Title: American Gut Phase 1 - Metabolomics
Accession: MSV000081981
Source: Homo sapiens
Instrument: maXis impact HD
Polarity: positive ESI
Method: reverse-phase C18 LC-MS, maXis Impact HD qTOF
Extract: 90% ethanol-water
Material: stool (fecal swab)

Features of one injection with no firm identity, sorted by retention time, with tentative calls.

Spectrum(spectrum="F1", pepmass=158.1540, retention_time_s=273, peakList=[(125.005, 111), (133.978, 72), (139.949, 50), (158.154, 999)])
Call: Ion formula C9H20NO+; adduct and structure open.

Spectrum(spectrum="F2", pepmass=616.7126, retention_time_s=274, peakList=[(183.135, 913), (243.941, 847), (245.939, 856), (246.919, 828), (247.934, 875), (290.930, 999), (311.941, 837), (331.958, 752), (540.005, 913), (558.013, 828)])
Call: Reads as inorganic or metal-containing ion. Estimated probability 0.65.

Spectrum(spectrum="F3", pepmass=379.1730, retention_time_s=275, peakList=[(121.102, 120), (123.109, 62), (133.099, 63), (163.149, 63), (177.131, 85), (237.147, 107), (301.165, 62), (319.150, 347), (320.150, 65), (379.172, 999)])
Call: Ion formula probably C18H28NaO7+. Estimated probability 0.58.
Peak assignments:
379.172 = C18H28NaO7+ precursor
319.150 = C16H24NaO5+
301.165 = C15H25O6+
121.102 = C9H13+

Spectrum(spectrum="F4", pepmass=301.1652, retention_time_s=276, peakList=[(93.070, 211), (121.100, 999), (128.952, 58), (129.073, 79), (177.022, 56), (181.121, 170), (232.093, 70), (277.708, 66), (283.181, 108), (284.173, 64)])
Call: Ion formula probably C15H25O6+. Estimated probability 0.81.
Candidates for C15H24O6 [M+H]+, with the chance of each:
trimethyl 1,3,5-trimethylcyclohexane-1,3,5-tricarboxylate, COC(=O)C1(C)CC(C)(C(=O)OC)CC(C)(C(=O)OC)C1 (0.14)
trimethyl 1,1,3-trimethylhex-5-ene-1,3,5-tricarboxylate, C=C(CC(C)(CC(C)(C)C(=O)OC)C(=O)OC)C(=O)OC (0.04)
none of these (0.82)
Peak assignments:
181.121 = C11H17O2+
121.100 = C9H13+
93.070 = C7H9+

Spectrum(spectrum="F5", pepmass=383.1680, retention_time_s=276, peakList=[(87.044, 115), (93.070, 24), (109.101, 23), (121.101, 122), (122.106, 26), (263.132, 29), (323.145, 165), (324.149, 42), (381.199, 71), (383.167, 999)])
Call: Ion formula probably C17H28NaO8+. Estimated probability 0.58.
Peak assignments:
383.167 = C17H28NaO8+ precursor
323.145 = C15H24NaO6+
121.101 = C9H13+
109.101 = C8H13+
93.070 = C7H9+
87.044 = C4H7O2+

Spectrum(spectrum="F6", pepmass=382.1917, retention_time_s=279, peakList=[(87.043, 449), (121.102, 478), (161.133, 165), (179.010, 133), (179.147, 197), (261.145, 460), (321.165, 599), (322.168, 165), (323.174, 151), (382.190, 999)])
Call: Ion formula probably C18H30NaO7+. The selected precursor is its M+1 isotope peak.

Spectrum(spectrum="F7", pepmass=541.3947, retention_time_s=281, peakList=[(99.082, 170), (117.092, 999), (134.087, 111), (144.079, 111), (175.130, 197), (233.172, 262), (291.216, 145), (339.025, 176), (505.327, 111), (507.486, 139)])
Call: [M+H]+ of C27H56O10, probably PPG (9), CC(O)COC(C)COC(C)COC(C)COC(C)COC(C)COC(C)COC(C)COC(C)CO.

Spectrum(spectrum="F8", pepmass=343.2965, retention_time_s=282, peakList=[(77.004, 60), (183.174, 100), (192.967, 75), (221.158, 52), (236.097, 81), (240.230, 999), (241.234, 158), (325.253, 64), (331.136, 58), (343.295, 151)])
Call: Ion formula C19H39N2O3+; adduct and structure open. A better scan would help confirm this.

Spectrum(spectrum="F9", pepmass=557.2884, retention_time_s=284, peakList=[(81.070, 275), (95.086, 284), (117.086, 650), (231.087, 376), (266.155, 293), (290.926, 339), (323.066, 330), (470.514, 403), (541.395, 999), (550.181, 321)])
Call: Ion formula probably C33H42NaO6+. Another ion of the same compound would help confirm this.

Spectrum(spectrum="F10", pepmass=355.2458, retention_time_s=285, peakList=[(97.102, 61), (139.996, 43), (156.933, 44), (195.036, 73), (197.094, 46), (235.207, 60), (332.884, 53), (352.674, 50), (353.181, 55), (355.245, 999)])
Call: Ion formula probably C18H36NaO5+. Another ion of the same compound would help confirm this.

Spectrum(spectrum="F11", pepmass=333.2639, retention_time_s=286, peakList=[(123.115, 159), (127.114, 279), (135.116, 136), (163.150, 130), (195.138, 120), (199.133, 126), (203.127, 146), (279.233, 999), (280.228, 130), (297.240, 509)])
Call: Ion formula probably C18H37O5+. Estimated probability 0.83.
Candidates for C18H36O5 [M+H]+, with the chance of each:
Isophloionolic acid, O=C(O)CCCCCCCC(O)C(O)CCCCCCCCO (0.14)
9,10,12-trihydroxyoctadecanoic acid, CCCCCCC(O)CC(O)C(O)CCCCCCCC(=O)O (0.08)
9,10,13-trihydroxystearic acid, CCCCCC(O)CCC(O)C(O)CCCCCCCC(=O)O (0.08)
10,13,16-trihydroxyoctadecanoic acid, CCC(O)CCC(O)CCC(O)CCCCCCCCC(=O)O (0.07)
8,12,15-trihydroxyoctadecanoic acid, CCCC(O)CCC(O)CCCC(O)CCCCCCC(=O)O (0.05)
none of these (0.58)
Peak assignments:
297.240 = C18H33O3+
279.233 = C18H31O2+
203.127 = C10H19O4+
135.116 = C10H15+

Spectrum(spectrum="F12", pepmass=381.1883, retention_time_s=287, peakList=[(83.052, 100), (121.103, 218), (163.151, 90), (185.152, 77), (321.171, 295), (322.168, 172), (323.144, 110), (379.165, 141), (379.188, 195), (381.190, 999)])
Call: Ion formula probably C18H30NaO7+. A better scan would help confirm this.

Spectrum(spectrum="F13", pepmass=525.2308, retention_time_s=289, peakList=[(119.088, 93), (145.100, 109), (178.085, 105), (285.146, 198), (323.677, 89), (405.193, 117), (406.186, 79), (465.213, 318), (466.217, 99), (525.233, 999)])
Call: Ion formula probably C24H38NaO11+. A better scan would help confirm this.

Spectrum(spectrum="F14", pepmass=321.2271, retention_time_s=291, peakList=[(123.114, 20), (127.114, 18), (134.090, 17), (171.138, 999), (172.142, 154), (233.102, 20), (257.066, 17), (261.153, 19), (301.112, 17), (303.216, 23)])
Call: [M+H]+ of C16H32O6, probably 2-[2-[2-(2-hydroxyethoxy)ethoxy]ethoxy]ethyl octanoate, CCCCCCCC(=O)OCCOCCOCCOCCO. Class: Fatty Acyls. A better scan would help confirm this. Estimated probability 0.74.
Candidates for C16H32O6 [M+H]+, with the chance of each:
2-[2-[2-(2-hydroxyethoxy)ethoxy]ethoxy]ethyl octanoate, CCCCCCCC(=O)OCCOCCOCCOCCO (0.74)
none of these (0.26)
Peak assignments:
171.138 = C10H19O2+

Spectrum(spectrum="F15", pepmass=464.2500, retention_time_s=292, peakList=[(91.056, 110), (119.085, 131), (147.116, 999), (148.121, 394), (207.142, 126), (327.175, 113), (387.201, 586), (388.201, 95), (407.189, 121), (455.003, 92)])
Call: C21H38NO10+; most likely C21H34O10 as [M+NH4]+. No structure assigned. A better scan would help confirm this. Estimated probability 0.83.
Peak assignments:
407.189 = C18H31O10+
387.201 = C19H31O8+
147.116 = C11H15+
119.085 = C9H11+

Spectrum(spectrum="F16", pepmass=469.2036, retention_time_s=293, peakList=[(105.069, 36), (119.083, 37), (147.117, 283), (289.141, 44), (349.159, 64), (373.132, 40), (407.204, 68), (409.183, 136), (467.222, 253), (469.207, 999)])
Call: Ion formula probably C21H34NaO10+. Estimated probability 0.62.
Peak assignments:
469.207 = C21H34NaO10+ precursor
409.183 = C19H30NaO8+
407.204 = C20H32NaO7+
289.141 = C15H22NaO4+
147.117 = C11H15+
105.069 = C8H9+

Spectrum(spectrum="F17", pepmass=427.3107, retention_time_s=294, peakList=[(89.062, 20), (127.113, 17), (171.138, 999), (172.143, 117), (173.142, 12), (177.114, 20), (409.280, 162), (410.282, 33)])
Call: Candidate ion formulas, none certain: C22H43N4O2S+ (score 0.27, explains 58%).

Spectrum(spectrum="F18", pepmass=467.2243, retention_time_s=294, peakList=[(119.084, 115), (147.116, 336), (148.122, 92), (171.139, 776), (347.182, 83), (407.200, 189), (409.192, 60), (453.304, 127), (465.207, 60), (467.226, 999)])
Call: Ion formula probably C22H36NaO9+. A better scan would help confirm this. Estimated probability 0.79.
Peak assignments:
467.226 = C22H36NaO9+ precursor
347.182 = C18H28NaO5+
171.139 = C10H19O2+
147.116 = C11H15+

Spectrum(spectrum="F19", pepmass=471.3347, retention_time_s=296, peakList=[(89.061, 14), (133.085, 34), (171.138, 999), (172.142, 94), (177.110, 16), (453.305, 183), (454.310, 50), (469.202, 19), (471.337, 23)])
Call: Candidate ion formulas, none certain: C24H47N4O3S+ (score 0.08, explains 61%).

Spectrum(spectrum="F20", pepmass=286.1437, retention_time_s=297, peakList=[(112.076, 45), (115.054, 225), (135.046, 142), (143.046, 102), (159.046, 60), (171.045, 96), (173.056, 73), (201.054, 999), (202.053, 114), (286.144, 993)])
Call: Ion formula C17H20NO3+; adduct and structure open. Class: Benzodioxoles. A better scan would help confirm this. Estimated probability 0.97.
Peak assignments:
286.144 = C17H20NO3+ precursor
201.054 = C12H9O3+
115.054 = C9H7+
112.076 = C6H10NO+

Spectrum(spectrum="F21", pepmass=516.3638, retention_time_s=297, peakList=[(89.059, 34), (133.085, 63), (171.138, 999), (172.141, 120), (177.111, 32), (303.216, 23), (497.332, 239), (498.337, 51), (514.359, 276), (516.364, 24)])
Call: Small ions: 171.138 C10H19O2+. Candidate ion formulas, none certain: C26H50N3O7+ (score 0.17, explains 56%).

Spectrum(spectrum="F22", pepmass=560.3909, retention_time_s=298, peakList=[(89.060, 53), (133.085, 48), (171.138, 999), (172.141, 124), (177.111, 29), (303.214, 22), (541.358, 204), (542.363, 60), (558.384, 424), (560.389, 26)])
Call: Small ions: 171.138 C10H19O2+, 89.060 C4H9O2+.

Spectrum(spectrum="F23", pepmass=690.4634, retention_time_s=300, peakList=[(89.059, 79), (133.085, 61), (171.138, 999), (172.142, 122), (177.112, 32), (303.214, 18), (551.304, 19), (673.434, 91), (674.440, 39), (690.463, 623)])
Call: [M+NH4]+ of C32H64O14, probably CCCCCCCC(=O)OCCOCCOCCOCCOCCOCCOCCOCCOCCOCCOCCOCCO. Class: Fatty Acyls. Estimated probability 0.78.
Candidates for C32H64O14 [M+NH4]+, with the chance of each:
CCCCCCCC(=O)OCCOCCOCCOCCOCCOCCOCCOCCOCCOCCOCCOCCO (0.78)
none of these (0.22)
Peak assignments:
690.463 = C32H68NO14+ precursor
673.434 = C32H65O14+
171.138 = C10H19O2+
133.085 = C6H13O3+
89.059 = C4H9O2+

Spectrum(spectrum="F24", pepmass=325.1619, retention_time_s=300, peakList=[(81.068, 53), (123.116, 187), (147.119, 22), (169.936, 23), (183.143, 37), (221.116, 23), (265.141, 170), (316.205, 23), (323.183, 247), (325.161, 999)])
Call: Ion formula probably C15H26NaO6+. A better scan would help confirm this. Estimated probability 0.82.
Peak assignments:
325.161 = C15H26NaO6+ precursor
265.141 = C13H22NaO4+
221.116 = C13H17O3+
123.116 = C9H15+

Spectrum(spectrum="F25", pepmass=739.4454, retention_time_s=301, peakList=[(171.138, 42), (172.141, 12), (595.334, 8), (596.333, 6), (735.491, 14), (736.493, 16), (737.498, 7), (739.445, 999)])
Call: Ion formula probably C34H68NaO15+.

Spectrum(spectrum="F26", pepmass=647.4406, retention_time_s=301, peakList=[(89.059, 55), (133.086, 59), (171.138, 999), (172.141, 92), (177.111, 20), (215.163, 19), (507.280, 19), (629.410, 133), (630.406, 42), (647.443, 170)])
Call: Small ions: 171.138 C10H19O2+, 89.059 C4H9O2+.

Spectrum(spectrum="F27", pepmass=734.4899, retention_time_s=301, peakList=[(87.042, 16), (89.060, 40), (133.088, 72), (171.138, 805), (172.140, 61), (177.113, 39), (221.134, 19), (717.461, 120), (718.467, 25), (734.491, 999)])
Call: [M+NH4]+ of C34H68O15, probably CCCCCCCC(=O)OCCOCCOCCOCCOCCOCCOCCOCCOCCOCCOCCOCCOCCO. Class: Fatty Acyls. Estimated probability 0.74.
Candidates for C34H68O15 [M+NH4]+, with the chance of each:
CCCCCCCC(=O)OCCOCCOCCOCCOCCOCCOCCOCCOCCOCCOCCOCCOCCO (0.74)
CCCCC(CC)C(=O)OCCOCCOCCOCCOCCOCCOCCOCCOCCOCCOCCOCCOCCO (0.04)
none of these (0.22)
Peak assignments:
734.491 = C34H72NO15+ precursor
717.461 = C34H69O15+
171.138 = C10H19O2+
89.060 = C4H9O2+

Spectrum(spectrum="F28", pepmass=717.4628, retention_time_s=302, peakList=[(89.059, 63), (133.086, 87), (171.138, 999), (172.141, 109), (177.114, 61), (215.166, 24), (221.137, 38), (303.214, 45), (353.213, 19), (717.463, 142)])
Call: [M+H]+ of C34H68O15, probably CCCCCCCC(=O)OCCOCCOCCOCCOCCOCCOCCOCCOCCOCCOCCOCCOCCO. Class: Fatty Acyls. Estimated probability 0.74.
Candidates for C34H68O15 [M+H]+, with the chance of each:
CCCCCCCC(=O)OCCOCCOCCOCCOCCOCCOCCOCCOCCOCCOCCOCCOCCO (0.74)
none of these (0.26)
Peak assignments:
717.463 = C34H69O15+ precursor
303.214 = C16H31O5+
171.138 = C10H19O2+
133.086 = C6H13O3+
89.059 = C4H9O2+

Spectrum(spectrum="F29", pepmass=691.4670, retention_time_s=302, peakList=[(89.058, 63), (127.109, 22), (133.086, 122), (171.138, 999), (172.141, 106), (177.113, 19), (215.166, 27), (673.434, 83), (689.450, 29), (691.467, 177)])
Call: [M+NH4]+ of C32H64O14, probably CCCCCCCC(=O)OCCOCCOCCOCCOCCOCCOCCOCCOCCOCCOCCOCCO. Class: Fatty Acyls. The selected precursor is its M+1 isotope peak. Estimated probability 0.70.

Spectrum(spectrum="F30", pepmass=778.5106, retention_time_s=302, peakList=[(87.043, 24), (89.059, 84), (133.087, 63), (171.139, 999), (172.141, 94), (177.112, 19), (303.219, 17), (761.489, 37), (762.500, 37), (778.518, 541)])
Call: Ion formula probably C36H76NO16+. Another ion of the same compound would help confirm this. Estimated probability 0.57.
Peak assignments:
778.518 = C36H76NO16+ precursor
171.139 = C10H19O2+
89.059 = C4H9O2+

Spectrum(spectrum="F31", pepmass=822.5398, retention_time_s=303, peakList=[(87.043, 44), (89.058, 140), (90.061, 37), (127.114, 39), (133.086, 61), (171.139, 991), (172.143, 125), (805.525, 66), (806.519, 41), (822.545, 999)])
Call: Ion formula probably C38H80NO17+. Another ion of the same compound would help confirm this. Estimated probability 0.63.
Peak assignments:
822.545 = C38H80NO17+ precursor
171.139 = C10H19O2+
133.086 = C6H13O3+
87.043 = C4H7O2+

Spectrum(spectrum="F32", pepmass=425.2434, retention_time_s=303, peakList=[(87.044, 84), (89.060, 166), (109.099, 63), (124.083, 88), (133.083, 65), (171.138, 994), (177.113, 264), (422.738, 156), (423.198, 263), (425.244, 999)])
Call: Small ions: 89.060 C4H9O2+, 87.044 C4H7O2+. Commonly read as 89.060 (polyethylene glycol unit), though other structures fit.

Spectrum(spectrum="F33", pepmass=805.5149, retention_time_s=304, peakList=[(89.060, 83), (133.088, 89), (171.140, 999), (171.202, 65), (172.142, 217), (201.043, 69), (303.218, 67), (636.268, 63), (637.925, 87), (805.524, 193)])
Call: Ion formula probably C38H77O17+. A better scan would help confirm this. Much of the strong signal is not assigned to this ion.

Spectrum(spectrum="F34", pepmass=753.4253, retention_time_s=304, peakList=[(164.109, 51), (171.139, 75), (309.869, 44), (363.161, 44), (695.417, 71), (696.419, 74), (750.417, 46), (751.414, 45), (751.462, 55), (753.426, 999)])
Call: Ion formula probably C34H66NaO16+. Another ion of the same compound would help confirm this.
